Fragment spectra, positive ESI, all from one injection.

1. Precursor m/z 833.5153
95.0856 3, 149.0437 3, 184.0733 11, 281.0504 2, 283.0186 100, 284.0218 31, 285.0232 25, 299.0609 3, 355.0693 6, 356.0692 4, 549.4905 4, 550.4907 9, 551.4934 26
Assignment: Best ion formula, uncertain: C41H79NaO13P+. Likely class: Glycerophospholipids. RT = 44.7 min.
Assigned peaks: 283.0186 = C6H13NaO9P+; 184.0733 = C9H12O4+•

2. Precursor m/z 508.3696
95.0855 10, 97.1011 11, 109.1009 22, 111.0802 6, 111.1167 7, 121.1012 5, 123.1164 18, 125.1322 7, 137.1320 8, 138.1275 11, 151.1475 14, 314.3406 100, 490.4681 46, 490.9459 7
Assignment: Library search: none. No formula scored well. Small ions: 151.1475 C11H19+, 138.1275 C9H16N+, 137.1320 C10H17+, 125.1322 C9H17+, 123.1164 C9H15+, 121.1012 C9H13+, 111.1167 C8H15+, 109.1009 C8H13+, 97.1011 C7H13+, 95.0855 C7H11+. RT = 44.0 min

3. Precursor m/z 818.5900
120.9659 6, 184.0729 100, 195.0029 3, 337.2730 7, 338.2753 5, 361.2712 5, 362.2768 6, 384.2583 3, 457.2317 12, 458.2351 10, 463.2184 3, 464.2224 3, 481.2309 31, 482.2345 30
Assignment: Best ion formula, uncertain: C44H85NO10P+. RT = 43.1 min.
Assigned peaks: 361.2712 = C23H37O3+; 337.2730 = C21H37O3+; 184.0729 = C5H15NO4P+

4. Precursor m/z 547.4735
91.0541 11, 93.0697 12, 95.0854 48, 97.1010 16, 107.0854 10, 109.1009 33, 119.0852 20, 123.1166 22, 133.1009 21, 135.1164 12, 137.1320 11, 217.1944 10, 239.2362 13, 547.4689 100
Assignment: Best ion formula, uncertain: C35H63O4+. RT = 43.6 min.
Assigned peaks: 547.4689 = C35H63O4+ (precursor); 239.2362 = C16H31O+; 217.1944 = C16H25+; 137.1320 = C10H17+; 135.1164 = C10H15+; 133.1009 = C10H13+; 123.1166 = C9H15+; 119.0852 = C9H11+; 109.1009 = C8H13+; 107.0854 = C8H11+; 97.1010 = C7H13+; 95.0854 = C7H11+; 93.0697 = C7H9+; 91.0541 = C7H7+

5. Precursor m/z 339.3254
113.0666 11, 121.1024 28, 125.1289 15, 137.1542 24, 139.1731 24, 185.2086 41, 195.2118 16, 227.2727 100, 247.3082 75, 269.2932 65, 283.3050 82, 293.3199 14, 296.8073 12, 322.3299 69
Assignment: Best ion formula, uncertain: C22H43O2+. Much of the strong signal is not assigned to this ion. RT = 44.2 min

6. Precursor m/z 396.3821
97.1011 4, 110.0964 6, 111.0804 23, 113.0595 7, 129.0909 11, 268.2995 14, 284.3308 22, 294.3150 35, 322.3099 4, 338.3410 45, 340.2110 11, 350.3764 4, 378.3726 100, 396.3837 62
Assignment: Best ion formula, uncertain: C25H50NO2+. This scan alone may not settle the call. RT = 43.8 min.
Assigned peaks: 396.3837 = C25H50NO2+ (precursor); 378.3726 = C25H48NO+ (loss of H2O); 338.3410 = C22H44NO+ (loss of C3H6O); 294.3150 = C20H40N+; 284.3308 = C19H42N+; 268.2995 = C18H38N+; 129.0909 = C7H13O2+; 113.0595 = C6H9O2+; 111.0804 = C7H11O+; 110.0964 = C7H12N+; 97.1011 = C7H13+

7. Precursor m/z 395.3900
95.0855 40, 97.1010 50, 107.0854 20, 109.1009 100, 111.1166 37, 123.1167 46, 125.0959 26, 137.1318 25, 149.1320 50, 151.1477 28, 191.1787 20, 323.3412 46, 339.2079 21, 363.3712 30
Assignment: Ion C26H51O2+, likely [M+H]+ of C26H50O2; structure open. RT = 44.6 min.
Assigned peaks: 191.1787 = C14H23+; 151.1477 = C11H19+; 149.1320 = C11H17+; 137.1318 = C10H17+; 125.0959 = C8H13O+; 123.1167 = C9H15+; 111.1166 = C8H15+; 109.1009 = C8H13+; 107.0854 = C8H11+; 97.1010 = C7H13+; 95.0855 = C7H11+

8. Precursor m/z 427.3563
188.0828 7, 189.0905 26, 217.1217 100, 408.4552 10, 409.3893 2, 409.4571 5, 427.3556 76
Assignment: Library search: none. Formula candidates: C29H47O2+ (78% of fragment height). If C29H47O2+: fragments: 217.1217 C14H17O2+, 189.0905 C12H13O2+. RT = 44.6 min

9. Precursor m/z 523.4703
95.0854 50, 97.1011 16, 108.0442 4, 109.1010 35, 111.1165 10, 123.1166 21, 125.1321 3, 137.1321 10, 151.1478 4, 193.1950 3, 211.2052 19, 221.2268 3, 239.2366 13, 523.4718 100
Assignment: Best ion formula, uncertain: C33H63O4+. RT = 43.7 min.
Assigned peaks: 523.4718 = C33H63O4+ (precursor); 239.2366 = C16H31O+; 221.2268 = C16H29+; 211.2052 = C14H27O+; 193.1950 = C14H25+; 151.1478 = C11H19+; 137.1321 = C10H17+; 125.1321 = C9H17+; 123.1166 = C9H15+; 111.1165 = C8H15+; 109.1010 = C8H13+; 97.1011 = C7H13+; 95.0854 = C7H11+

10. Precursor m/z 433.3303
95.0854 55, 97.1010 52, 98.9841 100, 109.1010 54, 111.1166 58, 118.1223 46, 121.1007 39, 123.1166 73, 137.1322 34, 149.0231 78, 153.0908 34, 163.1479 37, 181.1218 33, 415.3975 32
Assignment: Best ion formula, uncertain: C27H45O4+. RT = 43.8 min.
Assigned peaks: 181.1218 = C11H17O2+; 163.1479 = C12H19+; 153.0908 = C9H13O2+; 149.0231 = C8H5O3+; 137.1322 = C10H17+; 123.1166 = C9H15+; 121.1007 = C9H13+; 111.1166 = C8H15+; 109.1010 = C8H13+; 97.1010 = C7H13+; 95.0854 = C7H11+

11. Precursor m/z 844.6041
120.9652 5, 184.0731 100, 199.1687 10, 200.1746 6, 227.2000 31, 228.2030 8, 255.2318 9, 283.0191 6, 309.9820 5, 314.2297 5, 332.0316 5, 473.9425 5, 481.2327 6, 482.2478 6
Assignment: Probably PC 38:3;O2, C46H86NO10P, as [M+H]+. RT = 44.6 min.
Assigned peaks: 482.2478 = C21H41NO9P+; 283.0191 = C8H12O9P+; 255.2318 = C16H31O2+; 227.2000 = C14H27O2+; 199.1687 = C12H23O2+; 184.0731 = C5H15NO4P+

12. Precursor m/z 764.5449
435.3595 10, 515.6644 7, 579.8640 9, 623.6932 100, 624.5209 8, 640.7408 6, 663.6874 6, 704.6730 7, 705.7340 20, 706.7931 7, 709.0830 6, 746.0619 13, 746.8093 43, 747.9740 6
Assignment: Best ion formula, uncertain: C40H79NO10P+. This scan alone may not settle the call. Much of the strong signal is not assigned to this ion. RT = 43.6 min

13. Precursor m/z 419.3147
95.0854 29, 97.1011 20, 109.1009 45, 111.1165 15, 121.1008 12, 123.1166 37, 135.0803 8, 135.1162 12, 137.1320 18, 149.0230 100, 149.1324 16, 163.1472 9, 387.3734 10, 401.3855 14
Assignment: Best ion formula, uncertain: C26H43O4+. This scan alone may not settle the call. RT = 44.7 min.
Assigned peaks: 163.1472 = C12H19+; 149.1324 = C11H17+; 149.0230 = C8H5O3+; 137.1320 = C10H17+; 135.1162 = C10H15+; 135.0803 = C9H11O+; 123.1166 = C9H15+; 121.1008 = C9H13+; 111.1165 = C8H15+; 109.1009 = C8H13+; 97.1011 = C7H13+; 95.0854 = C7H11+

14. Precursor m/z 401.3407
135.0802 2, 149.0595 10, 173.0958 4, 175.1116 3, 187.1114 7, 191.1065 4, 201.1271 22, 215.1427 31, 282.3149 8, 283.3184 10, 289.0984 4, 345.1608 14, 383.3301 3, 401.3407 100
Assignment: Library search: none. No formula scored well. RT = 44.8 min

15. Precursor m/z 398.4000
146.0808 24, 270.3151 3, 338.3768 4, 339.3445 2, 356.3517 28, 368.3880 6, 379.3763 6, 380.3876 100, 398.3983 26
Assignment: Best ion formula, uncertain: C25H52NO2+. RT = 44.1 min.
Assigned peaks: 398.3983 = C25H52NO2+ (precursor); 380.3876 = C25H50NO+ (loss of H2O); 368.3880 = C24H50NO+ (loss of CH2O); 356.3517 = C22H46NO2+ (loss of C3H6)

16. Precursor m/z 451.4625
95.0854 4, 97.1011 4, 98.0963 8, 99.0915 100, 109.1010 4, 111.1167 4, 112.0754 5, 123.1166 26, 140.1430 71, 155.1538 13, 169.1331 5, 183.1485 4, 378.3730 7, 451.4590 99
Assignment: Best ion formula, uncertain: C29H59N2O+. RT = 44.0 min.
Assigned peaks: 451.4590 = C29H59N2O+ (precursor); 378.3730 = C25H48NO+ (loss of C4H11N); 169.1331 = C9H17N2O+; 155.1538 = C9H19N2+; 140.1430 = C9H18N+; 123.1166 = C9H15+; 112.0754 = C6H10NO+; 109.1010 = C8H13+; 99.0915 = C5H11N2+; 98.0963 = C6H12N+
Candidates for C29H58N2O [M+H]+, with the chance of each: CCCCCCCCCCCCCCCCCCCC(=O)NC1CC(C)(C)NC(C)(C)C1 (in silico) (0.16); none of these (0.84)

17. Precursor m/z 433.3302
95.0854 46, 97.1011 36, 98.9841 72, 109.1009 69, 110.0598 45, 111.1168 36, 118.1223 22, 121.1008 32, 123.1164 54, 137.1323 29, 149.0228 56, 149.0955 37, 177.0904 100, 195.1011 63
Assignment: Best ion formula, uncertain: C27H45O4+. This scan alone may not settle the call. RT = 44.9 min.
Assigned peaks: 195.1011 = C11H15O3+; 177.0904 = C11H13O2+; 149.0955 = C10H13O+; 149.0228 = C8H5O3+; 137.1323 = C10H17+; 123.1164 = C9H15+; 121.1008 = C9H13+; 111.1168 = C8H15+; 109.1009 = C8H13+; 97.1011 = C7H13+; 95.0854 = C7H11+

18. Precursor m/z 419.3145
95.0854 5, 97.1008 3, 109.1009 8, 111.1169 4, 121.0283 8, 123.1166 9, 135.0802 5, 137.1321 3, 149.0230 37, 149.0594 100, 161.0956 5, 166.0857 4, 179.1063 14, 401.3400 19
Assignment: Ion C26H43O4+, likely [M+H]+ of C26H42O4; structure open. RT = 43.5 min.
Assigned peaks: 179.1063 = C11H15O2+; 161.0956 = C11H13O+; 149.0594 = C9H9O2+; 149.0230 = C8H5O3+; 135.0802 = C9H11O+; 123.1166 = C9H15+; 121.0283 = C7H5O2+; 109.1009 = C8H13+; 95.0854 = C7H11+

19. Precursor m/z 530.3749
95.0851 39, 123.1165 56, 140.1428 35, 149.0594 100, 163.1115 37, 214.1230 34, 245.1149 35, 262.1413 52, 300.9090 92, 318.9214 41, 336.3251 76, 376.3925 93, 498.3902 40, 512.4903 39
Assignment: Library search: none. No formula scored well. Small ions: 140.1428 C9H18N+, 123.1165 C9H15+, 95.0851 C7H11+. RT = 43.9 min

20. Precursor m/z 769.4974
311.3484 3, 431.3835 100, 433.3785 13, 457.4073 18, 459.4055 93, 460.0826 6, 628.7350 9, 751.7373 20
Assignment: Best ion formula, uncertain: C40H75NaO10P+. This ion alone may not settle the call. RT = 44.9 min.
Assigned peaks: 431.3835 = C27H52NaO2+

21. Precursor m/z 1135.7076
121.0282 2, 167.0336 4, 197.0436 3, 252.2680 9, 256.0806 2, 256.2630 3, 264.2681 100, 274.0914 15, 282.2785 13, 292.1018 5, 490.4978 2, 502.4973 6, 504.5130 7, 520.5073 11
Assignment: [M+H-H2O]+ of C57H104N2O21; a weak lead is GM3 d18:1/16:0, CCCCCCCCCCCCCC=CC(O)C(COC1OC(CO)C(OC2OC(CO)C(O)C(OC3(C(=O)O)CC(O)C(NC(C)=O)C(C(O)C(O)CO)O3)C2O)C(O)C1O)NC(=O)CCCCCCCCCCCCCCC or something close to it. RT = 42.9 min.
Assigned peaks: 504.5130 = C34H66NO+; 502.4973 = C34H64NO+; 292.1018 = C11H18NO8+; 282.2785 = C18H36NO+; 274.0914 = C11H16NO7+; 264.2681 = C18H34N+; 252.2680 = C17H34N+
Candidates for C57H104N2O21 [M+H-H2O]+, with the chance of each: GM3 d18:1/16:0, CCCCCCCCCCCCCC=CC(O)C(COC1OC(CO)C(OC2OC(CO)C(O)C(OC3(C(=O)O)CC(O)C(NC(C)=O)C(C(O)C(O)CO)O3)C2O)C(O)C1O)NC(=O)CCCCCCCCCCCCCCC (0.30); none of these (0.70)

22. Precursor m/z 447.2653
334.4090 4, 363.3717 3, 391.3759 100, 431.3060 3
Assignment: Best ion formula, uncertain: C26H40O4P+. This scan alone may not settle the call. Much of the strong signal is not assigned to this ion. RT = 43.5 min

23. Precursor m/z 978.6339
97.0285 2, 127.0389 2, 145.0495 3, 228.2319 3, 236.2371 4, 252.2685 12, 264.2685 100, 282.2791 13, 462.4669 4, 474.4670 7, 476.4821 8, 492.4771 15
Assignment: [M+H-H2O]+ of C50H93NO18; a weak lead is iGb3Cer d18:1/14:0, CCCCCCCCCCCCCC=CC(O)C(COC1OC(CO)C(OC2OC(CO)C(O)C(OC3OC(CO)C(O)C(O)C3O)C2O)C(O)C1O)NC(=O)CCCCCCCCCCCCC or something close to it. Likely class: Sphingolipids. RT = 44.4 min.
Assigned peaks: 492.4771 = C32H62NO2+; 476.4821 = C32H62NO+; 474.4670 = C32H60NO+; 282.2791 = C18H36NO+; 264.2685 = C18H34N+; 252.2685 = C17H34N+
Candidates for C50H93NO18 [M+H-H2O]+, with the chance of each: CCCCCCCCCCCCCC=CC(O)C(COC1OC(CO)C(OC2OC(CO)C(OC3OC(CO)C(O)C(O)C3O)C(O)C2O)C(O)C1O)NC(=O)CCCCCCCCCCCCC (0.24); iGb3Cer d18:1/14:0, CCCCCCCCCCCCCC=CC(O)C(COC1OC(CO)C(OC2OC(CO)C(O)C(OC3OC(CO)C(O)C(O)C3O)C2O)C(O)C1O)NC(=O)CCCCCCCCCCCCC (0.14); none of these (0.62)

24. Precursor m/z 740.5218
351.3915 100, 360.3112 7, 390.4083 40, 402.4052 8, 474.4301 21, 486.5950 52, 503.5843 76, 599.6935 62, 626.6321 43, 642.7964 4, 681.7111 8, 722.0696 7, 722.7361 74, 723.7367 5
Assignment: Best ion formula, uncertain: C41H75NO8P+. Much of the strong signal is not assigned to this ion. RT = 44.1 min

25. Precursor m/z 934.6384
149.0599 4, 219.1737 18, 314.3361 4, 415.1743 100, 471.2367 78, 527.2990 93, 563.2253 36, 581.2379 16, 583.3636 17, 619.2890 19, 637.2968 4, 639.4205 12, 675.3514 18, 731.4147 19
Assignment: [M+NH4]+ of C56H84O10; best candidate, uncertain: CC(C)(C)c1cc(CCC(=O)OCC(CO)(COC(=O)CCc2cc(C(C)(C)C)c(O)c(C(C)(C)C)c2)COC(=O)CCc2cc(C(C)(C)C)c(O)c(C(C)(C)C)c2)cc(C(C)(C)C)c1O. RT = 43.2 min.
Assigned peaks: 639.4205 = C39H59O7+; 637.2968 = C36H45O10+; 583.3636 = C35H51O7+; 581.2379 = C32H37O10+; 527.2990 = C31H43O7+; 471.2367 = C27H35O7+; 415.1743 = C23H27O7+; 219.1737 = C15H23O+; 149.0599 = C9H9O2+
Candidates for C56H84O10 [M+NH4]+, with the chance of each: CC(C)(C)c1cc(CCC(=O)OCC(CO)(COC(=O)CCc2cc(C(C)(C)C)c(O)c(C(C)(C)C)c2)COC(=O)CCc2cc(C(C)(C)C)c(O)c(C(C)(C)C)c2)cc(C(C)(C)C)c1O (0.69); none of these (0.31)

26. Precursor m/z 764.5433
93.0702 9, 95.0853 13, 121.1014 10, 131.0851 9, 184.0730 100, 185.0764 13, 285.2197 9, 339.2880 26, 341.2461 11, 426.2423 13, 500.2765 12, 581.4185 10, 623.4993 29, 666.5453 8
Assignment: Tentatively the lipid PS 34:0 (C40H78NO10P, [M+H]+). This scan alone may not settle the call. RT = 44.6 min.
Assigned peaks: 666.5453 = C36H77NO7P+ (loss of C4H2O3); 623.4993 = C34H72O7P+; 581.4185 = C30H62O8P+; 339.2880 = C21H39O3+; 285.2197 = C20H29O+; 184.0730 = C5H15NO4P+; 131.0851 = C10H11+; 121.1014 = C9H13+; 95.0853 = C7H11+; 93.0702 = C7H9+

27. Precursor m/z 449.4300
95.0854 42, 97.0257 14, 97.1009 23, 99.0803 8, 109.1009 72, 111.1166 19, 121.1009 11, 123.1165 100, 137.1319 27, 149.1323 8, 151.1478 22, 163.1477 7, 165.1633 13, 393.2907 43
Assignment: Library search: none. No formula scored well. Small ions: 165.1633 C12H21+, 163.1477 C12H19+, 151.1478 C11H19+, 149.1323 C11H17+, 137.1319 C10H17+, 123.1165 C9H15+, 121.1009 C9H13+, 111.1166 C8H15+, 109.1009 C8H13+, 97.1009 C7H13+, 95.0854 C7H11+. RT = 44.4 min

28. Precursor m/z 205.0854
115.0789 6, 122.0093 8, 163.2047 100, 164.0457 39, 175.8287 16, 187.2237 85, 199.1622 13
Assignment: Best ion formula, uncertain: C12H13O3+. Much of the strong signal is not assigned to this ion. RT = 43.8 min

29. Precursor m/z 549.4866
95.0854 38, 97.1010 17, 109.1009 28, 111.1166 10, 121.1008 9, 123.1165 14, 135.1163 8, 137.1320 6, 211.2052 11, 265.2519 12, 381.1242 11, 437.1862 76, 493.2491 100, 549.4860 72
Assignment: Best ion formula, uncertain: C35H65O4+. RT = 44.5 min

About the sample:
Source: Homo sapiens
Acquired on: LTQ Orbitrap Velos
Study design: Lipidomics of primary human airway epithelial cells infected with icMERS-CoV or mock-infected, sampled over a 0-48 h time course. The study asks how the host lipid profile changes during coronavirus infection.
Treatment: mock infection
Method: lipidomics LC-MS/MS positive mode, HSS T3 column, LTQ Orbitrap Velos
Material: primary human airway epithelial cells
Time: 12 h
Project: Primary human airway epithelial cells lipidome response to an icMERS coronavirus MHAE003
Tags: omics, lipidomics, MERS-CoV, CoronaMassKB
